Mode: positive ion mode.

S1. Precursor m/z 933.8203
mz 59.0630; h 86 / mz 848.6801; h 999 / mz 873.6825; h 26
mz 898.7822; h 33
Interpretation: Tentative composition C57H109N2O7+. Another ion of the same compound would help confirm this. Retention 9.7 min.

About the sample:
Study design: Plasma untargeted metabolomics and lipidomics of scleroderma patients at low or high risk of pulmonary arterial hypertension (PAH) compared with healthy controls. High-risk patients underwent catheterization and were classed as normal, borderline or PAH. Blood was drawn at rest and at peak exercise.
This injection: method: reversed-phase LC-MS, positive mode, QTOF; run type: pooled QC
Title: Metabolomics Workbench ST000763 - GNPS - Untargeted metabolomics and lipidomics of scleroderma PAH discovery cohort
